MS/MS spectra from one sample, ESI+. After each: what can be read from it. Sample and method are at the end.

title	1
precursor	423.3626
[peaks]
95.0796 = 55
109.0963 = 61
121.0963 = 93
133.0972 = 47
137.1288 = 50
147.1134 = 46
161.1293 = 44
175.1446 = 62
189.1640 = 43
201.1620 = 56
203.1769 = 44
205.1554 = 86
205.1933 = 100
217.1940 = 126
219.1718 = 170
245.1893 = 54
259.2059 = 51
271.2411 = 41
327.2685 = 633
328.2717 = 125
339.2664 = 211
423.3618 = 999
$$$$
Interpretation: Likely formula C30H46O ([M+H]+, ion C30H47O+). Estimated probability 0.84. Retention 6.0 min.
Assigned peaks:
423.3618 C30H47O+ precursor
339.2664 C24H35O+ loss of C6H12
327.2685 C23H35O+ loss of C7H12
271.2411 C20H31+
259.2059 C18H27O+
245.1893 C17H25O+
219.1718 C15H23O+
217.1940 C16H25+
205.1933 C15H25+
203.1769 C15H23+
201.1620 C15H21+
189.1640 C14H21+

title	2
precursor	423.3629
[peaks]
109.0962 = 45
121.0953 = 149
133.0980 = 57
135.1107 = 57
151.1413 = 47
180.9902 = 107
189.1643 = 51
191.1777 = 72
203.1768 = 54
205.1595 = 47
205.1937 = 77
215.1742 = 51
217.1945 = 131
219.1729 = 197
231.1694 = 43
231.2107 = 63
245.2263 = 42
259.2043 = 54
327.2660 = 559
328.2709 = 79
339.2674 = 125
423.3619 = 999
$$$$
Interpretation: Likely formula C30H46O ([M+H]+, ion C30H47O+). Estimated probability 0.81. Retention 6.0 min.
Assigned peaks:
423.3619 C30H47O+ precursor
339.2674 C24H35O+ loss of C6H12
327.2660 C23H35O+ loss of C7H12
259.2043 C18H27O+
245.2263 C18H29+
231.2107 C17H27+
219.1729 C15H23O+
217.1945 C16H25+
205.1937 C15H25+
205.1595 C14H21O+
203.1768 C15H23+
191.1777 C14H23+
189.1643 C14H21+

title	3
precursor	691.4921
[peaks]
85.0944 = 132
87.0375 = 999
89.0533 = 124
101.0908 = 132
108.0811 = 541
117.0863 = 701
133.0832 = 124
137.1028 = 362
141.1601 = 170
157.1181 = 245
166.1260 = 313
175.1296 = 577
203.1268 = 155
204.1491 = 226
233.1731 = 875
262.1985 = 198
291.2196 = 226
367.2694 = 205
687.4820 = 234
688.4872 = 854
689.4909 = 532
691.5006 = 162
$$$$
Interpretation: By mass alone: 108.0811 C7H10N+. Formula: undetermined. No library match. Retention 6.0 min.

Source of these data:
Organism or sample type: Homo sapiens
Acquired on: maXis
Material: skin
Clinical group: healthy
Title: DrugMetabolism
Tags: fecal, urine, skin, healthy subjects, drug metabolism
